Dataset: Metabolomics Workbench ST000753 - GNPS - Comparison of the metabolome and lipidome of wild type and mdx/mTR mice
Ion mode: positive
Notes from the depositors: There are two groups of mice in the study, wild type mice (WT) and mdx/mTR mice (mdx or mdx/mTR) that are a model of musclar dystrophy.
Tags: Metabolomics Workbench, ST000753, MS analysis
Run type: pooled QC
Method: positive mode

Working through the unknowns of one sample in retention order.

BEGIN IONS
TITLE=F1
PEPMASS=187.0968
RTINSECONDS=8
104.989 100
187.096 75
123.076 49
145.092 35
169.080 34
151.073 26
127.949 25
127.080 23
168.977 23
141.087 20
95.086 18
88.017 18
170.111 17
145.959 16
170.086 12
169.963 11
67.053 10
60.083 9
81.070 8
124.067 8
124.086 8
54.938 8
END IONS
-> Best ion formula, uncertain: C9H15O4+. The call may need more than this one scan.

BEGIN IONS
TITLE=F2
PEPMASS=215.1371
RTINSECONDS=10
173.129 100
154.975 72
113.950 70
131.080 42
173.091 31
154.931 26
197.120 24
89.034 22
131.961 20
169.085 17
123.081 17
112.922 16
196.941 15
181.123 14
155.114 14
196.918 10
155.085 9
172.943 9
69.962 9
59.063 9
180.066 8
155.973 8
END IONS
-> Best ion formula, uncertain: C10H19N2O3+.

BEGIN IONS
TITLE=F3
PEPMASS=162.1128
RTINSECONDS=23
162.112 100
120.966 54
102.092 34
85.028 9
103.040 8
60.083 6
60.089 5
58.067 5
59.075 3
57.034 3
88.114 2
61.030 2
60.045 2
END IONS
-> Ion formula C7H16NO3+; adduct and structure open.

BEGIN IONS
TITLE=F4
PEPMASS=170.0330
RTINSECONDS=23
170.032 100 precursor
152.021 32 C4H7KN3O+ (loss of H2O)
93.058 1
END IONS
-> Tentatively Creatine, CN(CC(=O)O)C(=N)N (C4H9N3O2, [M+K]+). This ion alone may not settle the call. Confidence 0.54.

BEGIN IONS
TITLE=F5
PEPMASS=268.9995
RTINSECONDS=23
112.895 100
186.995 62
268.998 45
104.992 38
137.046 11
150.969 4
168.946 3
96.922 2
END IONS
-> Reads as salt cluster ion (C6H9O6Na4+). Confidence 0.89.

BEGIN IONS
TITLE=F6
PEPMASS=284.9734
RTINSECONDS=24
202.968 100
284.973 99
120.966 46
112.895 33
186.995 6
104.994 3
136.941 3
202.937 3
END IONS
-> Likely inorganic or metal-containing ion. Confidence 0.80.

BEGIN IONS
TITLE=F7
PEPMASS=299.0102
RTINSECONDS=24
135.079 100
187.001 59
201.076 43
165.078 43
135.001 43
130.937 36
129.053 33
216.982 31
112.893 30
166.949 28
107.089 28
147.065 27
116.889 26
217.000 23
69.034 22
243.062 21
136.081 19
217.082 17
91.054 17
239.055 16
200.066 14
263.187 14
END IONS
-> Low-mass fragments fit 91.054 C7H7+, 69.034 C4H5O+. Often a marker: 91.054 (benzyl or tropylium); isomers are possible. No formula scored well. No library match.

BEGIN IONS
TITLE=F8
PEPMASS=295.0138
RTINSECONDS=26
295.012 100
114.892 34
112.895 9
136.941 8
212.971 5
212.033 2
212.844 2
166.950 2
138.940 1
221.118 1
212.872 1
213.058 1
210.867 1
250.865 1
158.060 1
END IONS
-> Likely inorganic or metal-containing ion. Confidence 0.80.
